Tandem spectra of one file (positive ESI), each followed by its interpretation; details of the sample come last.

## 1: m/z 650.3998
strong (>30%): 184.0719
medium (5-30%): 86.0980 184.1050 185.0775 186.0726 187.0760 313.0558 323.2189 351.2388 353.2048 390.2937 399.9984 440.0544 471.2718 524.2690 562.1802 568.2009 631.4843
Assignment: Ion formula probably C32H61NO10P+. A better scan would help confirm this. Retention 7.1 min.
Fragment ions: 471.2718 C21H44O9P+ (loss of C11H17NO); 351.2388 C17H35O7+; 187.0760 C12H11O2+

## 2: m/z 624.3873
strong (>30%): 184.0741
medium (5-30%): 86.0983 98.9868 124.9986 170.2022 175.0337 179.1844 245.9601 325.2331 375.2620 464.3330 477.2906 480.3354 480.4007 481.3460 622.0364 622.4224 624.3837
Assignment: Probably PS 24:0, C30H58NO10P, as [M+H]+. Retention 7.6 min.
Fragment ions: 481.3460 C28H50O4P+ (loss of C2H9NO6)

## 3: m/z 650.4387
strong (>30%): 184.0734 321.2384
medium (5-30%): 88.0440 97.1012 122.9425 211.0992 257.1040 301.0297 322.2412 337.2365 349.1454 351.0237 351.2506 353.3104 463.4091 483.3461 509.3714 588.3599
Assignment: Probably PC 25:1;O, C33H64NO9P, as [M+H]+. Retention 7.9 min.
Fragment ions: 337.2365 C20H33O4+; 97.1012 C7H13+

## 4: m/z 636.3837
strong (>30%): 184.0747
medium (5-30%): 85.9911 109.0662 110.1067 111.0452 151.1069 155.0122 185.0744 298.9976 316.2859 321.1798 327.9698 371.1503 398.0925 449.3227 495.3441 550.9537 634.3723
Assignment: Ion formula probably C31H59NO10P+. Retention 7.1 min.
Fragment ions: 495.3441 C25H52O7P+ (loss of C6H7NO3); 316.2859 C18H38NO3+

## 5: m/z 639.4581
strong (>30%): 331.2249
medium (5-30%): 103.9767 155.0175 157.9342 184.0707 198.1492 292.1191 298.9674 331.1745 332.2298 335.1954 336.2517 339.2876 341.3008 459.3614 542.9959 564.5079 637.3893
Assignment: Ion formula probably C38H64NaO6+. A better scan would help confirm this. Retention 8.2 min.
Fragment ions: 459.3614 C31H48NaO+ (loss of C7H16O5)

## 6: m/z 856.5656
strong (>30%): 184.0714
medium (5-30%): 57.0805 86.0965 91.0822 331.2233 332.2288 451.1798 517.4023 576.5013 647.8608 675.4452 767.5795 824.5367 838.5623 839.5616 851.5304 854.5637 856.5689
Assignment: Ion formula probably C46H83NO11P+. A better scan would help confirm this. Retention 8.2 min.

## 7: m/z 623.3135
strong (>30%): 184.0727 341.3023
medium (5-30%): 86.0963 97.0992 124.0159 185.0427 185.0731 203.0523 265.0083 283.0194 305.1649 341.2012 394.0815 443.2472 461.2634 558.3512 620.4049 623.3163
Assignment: Losses from the precursor: C6H10O5 to 461.2634. Low-mass fragments fit 86.0963 C5H12N+. Formula: undetermined. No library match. Retention 7.3 min.

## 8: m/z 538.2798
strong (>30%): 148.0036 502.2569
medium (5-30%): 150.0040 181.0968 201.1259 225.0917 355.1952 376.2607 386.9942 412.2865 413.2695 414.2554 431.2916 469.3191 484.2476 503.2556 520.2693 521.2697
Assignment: [M+Na]+ of C26H45NO7S; a weak lead is Taurocholic acid, CC(CCC(=O)NCCS(=O)(=O)O)C1CCC2C3C(O)CC4CC(O)CCC4(C)C3CC(O)C12C or something close to it. Likely class: Steroids and steroid derivatives. Retention 4.3 min.
Fragment ions: 520.2693 C26H43NNaO6S+ (loss of H2O); 414.2554 C24H39NaO2S+•; 355.1952 C19H31O4S+ (loss of C7H14NNaO3); 201.1259 C12H18NaO+; 150.0040 C3H4NO6+

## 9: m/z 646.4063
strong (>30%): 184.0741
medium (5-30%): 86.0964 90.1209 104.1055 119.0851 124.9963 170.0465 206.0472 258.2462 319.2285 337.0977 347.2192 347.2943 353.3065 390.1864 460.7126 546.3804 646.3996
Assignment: Probably PS 27:1, C33H62NO10P, as [M+H-H2O]+. Retention 7.5 min.
Fragment ions: 546.3804 C32H52NO6+ (loss of CH9O3P); 390.1864 C14H33NO9P+; 353.3065 C22H41O3+; 347.2943 C23H39O2+; 337.0977 C20H18O3P+; 319.2285 C20H31O3+; 119.0851 C9H11+; 86.0964 C5H12N+

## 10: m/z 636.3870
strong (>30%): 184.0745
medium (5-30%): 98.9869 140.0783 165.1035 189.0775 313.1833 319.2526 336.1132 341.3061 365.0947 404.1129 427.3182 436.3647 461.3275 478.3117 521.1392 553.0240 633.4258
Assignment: Ion formula probably C31H59NO10P+. A better scan would help confirm this. Retention 7.6 min.

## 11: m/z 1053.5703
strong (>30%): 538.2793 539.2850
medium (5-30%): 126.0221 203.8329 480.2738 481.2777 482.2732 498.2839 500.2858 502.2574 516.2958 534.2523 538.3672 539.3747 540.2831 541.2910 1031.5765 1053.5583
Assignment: Composition C52H90N2NaO14S2+; not identified further. Some main peaks are unassigned, so the spectrum may be mixed. Retention 4.4 min.

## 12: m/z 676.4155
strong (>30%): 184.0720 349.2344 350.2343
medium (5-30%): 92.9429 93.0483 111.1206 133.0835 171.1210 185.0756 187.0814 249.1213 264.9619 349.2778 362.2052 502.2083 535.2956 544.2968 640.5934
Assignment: Tentatively the lipid PS 28:2 (C34H62NO10P, [M+H]+). A better scan would help confirm this. Retention 7.2 min.
Fragment ions: 350.2343 C20H32NO4+; 349.2778 C25H35N+•

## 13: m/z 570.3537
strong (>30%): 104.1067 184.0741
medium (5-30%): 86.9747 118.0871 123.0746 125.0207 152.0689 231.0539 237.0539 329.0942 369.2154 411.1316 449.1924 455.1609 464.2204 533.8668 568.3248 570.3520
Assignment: Ion formula probably C30H53NO7P+. Retention 6.7 min.

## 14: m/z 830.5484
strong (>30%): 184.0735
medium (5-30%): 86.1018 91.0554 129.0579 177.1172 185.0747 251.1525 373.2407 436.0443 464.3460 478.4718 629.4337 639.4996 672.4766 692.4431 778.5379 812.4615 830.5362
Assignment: Ion formula probably C44H81NO11P+. A better scan would help confirm this. Retention 8.5 min.
Fragment ions: 373.2407 C26H31NO+•; 251.1525 C14H21NO3+•; 129.0579 C9H7N+•

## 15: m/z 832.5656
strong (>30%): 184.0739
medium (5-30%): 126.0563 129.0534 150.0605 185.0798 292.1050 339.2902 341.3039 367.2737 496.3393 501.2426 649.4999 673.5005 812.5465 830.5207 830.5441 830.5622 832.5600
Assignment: Ion C44H83NO11P+, likely [M+H]+ of C44H82NO11P; structure open. A better scan would help confirm this. Retention 8.3 min.
Ranked candidates for C44H82NO11P [M+H]+: p-isopgf2-pc, CCCCCCCCCCCCCCCC(=O)OCC(COP(=O)([O-])OCC[N+](C)(C)C)OC(=O)CCCC=CCC1C(O)CC(O)C1C=CC(O)CCCCC, p=15%; other, p=85%
Fragment ions: 832.5600 precursor; 649.4999 C39H69O7+ (loss of C5H14NO4P); 496.3393 C24H51NO7P+; 341.3039 C21H41O3+; 339.2902 C21H39O3+

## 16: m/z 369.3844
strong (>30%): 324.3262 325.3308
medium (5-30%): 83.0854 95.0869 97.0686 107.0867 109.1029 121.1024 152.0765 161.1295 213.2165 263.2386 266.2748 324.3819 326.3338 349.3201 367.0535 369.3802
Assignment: Ion formula probably C23H49N2O+. Retention 8.0 min.

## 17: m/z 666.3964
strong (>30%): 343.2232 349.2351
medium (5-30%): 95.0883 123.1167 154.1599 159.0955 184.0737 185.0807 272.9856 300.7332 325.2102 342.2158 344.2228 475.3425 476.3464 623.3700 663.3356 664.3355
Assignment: Ion formula probably C32H61NO11P+. A better scan would help confirm this. Retention 7.2 min.

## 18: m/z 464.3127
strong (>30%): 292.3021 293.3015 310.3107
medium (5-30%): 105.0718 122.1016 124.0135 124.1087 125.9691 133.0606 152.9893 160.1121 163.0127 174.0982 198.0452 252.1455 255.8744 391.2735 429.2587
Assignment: Composition C23H47NO6P+; not identified further. Retention 7.1 min.

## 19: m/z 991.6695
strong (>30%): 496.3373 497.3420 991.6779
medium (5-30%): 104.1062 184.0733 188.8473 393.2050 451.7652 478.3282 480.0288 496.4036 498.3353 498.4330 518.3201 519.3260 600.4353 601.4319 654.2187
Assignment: Composition C48H101N2O14P2+; not identified further. A better scan would help confirm this. Retention 6.8 min.
Fragment ions: 991.6779 precursor; 496.3373 C24H51NO7P+; 478.3282 C24H49NO6P+; 104.1062 C5H14NO+

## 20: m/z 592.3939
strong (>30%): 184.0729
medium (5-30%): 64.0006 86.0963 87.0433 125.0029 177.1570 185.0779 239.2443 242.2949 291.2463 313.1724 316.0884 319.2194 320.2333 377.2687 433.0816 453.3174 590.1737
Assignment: Low-mass fragments fit 87.0433 C4H7O2+, 86.0963 C5H12N+. Formula: undetermined. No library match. Retention 7.5 min.

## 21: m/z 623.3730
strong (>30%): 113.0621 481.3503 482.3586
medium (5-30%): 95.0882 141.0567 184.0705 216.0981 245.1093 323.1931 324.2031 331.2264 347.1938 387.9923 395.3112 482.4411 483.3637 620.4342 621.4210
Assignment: Formula: undetermined. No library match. Retention 8.2 min.

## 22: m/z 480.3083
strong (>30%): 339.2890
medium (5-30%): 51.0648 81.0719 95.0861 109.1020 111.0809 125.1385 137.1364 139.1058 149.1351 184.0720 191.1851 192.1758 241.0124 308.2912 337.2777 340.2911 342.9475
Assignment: Composition C23H47NO7P+; not identified further. Retention 6.8 min.

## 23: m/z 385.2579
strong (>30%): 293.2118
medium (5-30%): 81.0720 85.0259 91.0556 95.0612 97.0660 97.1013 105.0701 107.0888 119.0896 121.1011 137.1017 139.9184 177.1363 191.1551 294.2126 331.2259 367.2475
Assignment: Ion C21H37O6+, likely [M+H]+ of C21H36O6; structure open. Retention 6.3 min.
Fragment ions: 367.2475 C21H35O5+ (loss of H2O); 331.2259 C21H31O3+ (loss of 3 H2O); 293.2118 C18H29O3+ (loss of C3H8O3); 121.1011 C9H13+; 105.0701 C8H9+; 97.1013 C7H13+

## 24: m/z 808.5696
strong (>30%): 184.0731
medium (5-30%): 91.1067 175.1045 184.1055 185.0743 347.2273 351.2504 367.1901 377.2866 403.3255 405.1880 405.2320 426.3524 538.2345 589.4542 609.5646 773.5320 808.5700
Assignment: Ion C42H83NO11P+, likely [M+H]+ of C42H82NO11P; structure open. Retention 7.9 min.
Ranked candidates: CCCCCCCCCCCCCCCC(=O)OCC(COP(=O)([O-])OCC[N+](C)(C)C)OC(=O)CCCCCCCC1OOC(CCCCCCCC)O1 as [M+H]+, p=48%; CCCCCCCCCCCCCCCC(=O)OCC(COP(=O)(O)OCC[N+](C)(C)C)OC(=O)CCCCCCCC1OOOC1CCCCCCCC as [M]+, p=4%; other, p=48%
Fragment ions: 808.5700 precursor; 773.5320 C42H78O10P+ (loss of H2O + NH3); 405.1880 C15H34O10P+

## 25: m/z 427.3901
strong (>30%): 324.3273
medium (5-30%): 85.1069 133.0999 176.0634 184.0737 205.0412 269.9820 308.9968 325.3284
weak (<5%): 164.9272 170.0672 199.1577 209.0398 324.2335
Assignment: Ion C25H51N2O3+, likely [M+H]+ of C25H50N2O3; structure open. A better scan would help confirm this. Retention 7.4 min.
Ranked candidates for C25H50N2O3 [M+H]+: carboxymethyl-dimethyl-[3-(octadecanoylamino)propyl]azanium, CCCCCCCCCCCCCCCCCC(=O)NCCC[N+](C)(C)CC(=O)[O-], p=34%; CC(C)CCCCCCCCCCCCCCC(=O)NCCC[N+](C)(C)CC(=O)[O-], p=6%; other, p=60%
Fragment ions: 324.3273 C21H42NO+ (loss of C4H9NO2)

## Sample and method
Sample origin: Mus musculus
Mass spectrometer: maXis
Study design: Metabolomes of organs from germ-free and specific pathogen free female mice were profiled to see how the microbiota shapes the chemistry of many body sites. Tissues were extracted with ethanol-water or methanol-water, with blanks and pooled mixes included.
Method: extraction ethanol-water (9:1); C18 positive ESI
Genotype: germ free
Health: healthy
Sex: female
Extract: ethanol-water (9:1)
Title: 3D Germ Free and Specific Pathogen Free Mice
Tags: mouse
